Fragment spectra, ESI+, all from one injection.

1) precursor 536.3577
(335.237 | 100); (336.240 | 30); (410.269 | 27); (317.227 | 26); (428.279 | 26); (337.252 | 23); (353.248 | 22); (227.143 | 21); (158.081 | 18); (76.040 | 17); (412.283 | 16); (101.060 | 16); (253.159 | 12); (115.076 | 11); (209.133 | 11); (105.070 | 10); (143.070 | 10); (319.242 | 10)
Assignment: Fragments: 227.143 C16H19O+, 158.081 C7H12NO3+, 76.040 C2H6NO2+. Likely formula C30H49NO7 ([M+H]+, ion C30H50NO7+). Retention 10.2 min.

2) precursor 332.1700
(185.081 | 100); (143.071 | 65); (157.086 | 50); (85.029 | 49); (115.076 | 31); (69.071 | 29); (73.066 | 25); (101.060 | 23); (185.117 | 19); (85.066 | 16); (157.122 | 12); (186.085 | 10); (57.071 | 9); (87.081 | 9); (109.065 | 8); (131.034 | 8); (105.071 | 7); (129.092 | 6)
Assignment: Likely formula C15H22O7 ([M+NH4]+, ion C15H26NO7+). Estimated probability 0.81. Retention 10.2 min.

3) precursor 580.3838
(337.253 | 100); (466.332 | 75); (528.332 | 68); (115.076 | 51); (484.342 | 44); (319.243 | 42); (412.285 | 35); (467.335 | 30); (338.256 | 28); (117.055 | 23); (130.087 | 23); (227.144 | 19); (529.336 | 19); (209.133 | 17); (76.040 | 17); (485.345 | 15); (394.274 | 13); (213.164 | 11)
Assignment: Main product ions: 528.332 C31H46NO6+, 466.332 C30H44NO3+. Likely formula C32H53NO8 ([M+H]+, ion C32H54NO8+). Estimated probability 0.96. Retention 10.2 min.

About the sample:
Source: Fusarium fujikuroi
Mass spectrometer: Q Exactive
Study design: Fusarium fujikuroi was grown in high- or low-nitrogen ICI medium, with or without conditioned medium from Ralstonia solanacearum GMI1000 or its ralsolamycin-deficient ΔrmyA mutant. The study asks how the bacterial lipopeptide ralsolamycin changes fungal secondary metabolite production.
Material: culture extract
Treatment: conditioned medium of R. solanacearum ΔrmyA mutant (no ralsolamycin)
Medium: high-nitrogen ICI medium (60 mM NH4NO3)
Data set: Fusarium
Accession: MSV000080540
